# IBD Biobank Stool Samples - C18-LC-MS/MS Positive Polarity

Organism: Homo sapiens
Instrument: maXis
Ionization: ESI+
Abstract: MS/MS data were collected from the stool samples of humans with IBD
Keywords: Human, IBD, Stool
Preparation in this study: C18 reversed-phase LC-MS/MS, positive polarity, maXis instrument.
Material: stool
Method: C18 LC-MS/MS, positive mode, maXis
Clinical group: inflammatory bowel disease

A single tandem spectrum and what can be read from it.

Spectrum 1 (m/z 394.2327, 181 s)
110.0698 <31> C5H8N3+
120.0800 <88> C8H10N+
129.1026 <49> C6H13N2O+
136.0757 <78> C8H10NO+
175.1227 <33> C11H15N2+
182.0800 <29> C9H12NO3+
182.1275 <32> C9H16N3O+
185.1648 <100> C10H21N2O+
230.0477 <30>
248.0917 <30> C13H14NO4+
Tentative composition C20H32N3O5+. Confidence 0.55.
Candidates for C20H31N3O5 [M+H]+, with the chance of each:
  22% Ile-Val-Tyr, CCC(C)C(N)C(=O)NC(C(=O)NC(Cc1ccc(O)cc1)C(=O)O)C(C)C
  6% Val-Ile-Tyr, CCC(C)C(NC(=O)C(N)C(C)C)C(=O)NC(Cc1ccc(O)cc1)C(=O)O
  4% Leu-Val-Tyr, CC(C)CC(N)C(=O)NC(C(=O)NC(Cc1ccc(O)cc1)C(=O)O)C(C)C
  3% Val-Leu-Tyr, CC(C)CC(NC(=O)C(N)C(C)C)C(=O)NC(Cc1ccc(O)cc1)C(=O)O
  65% not listed
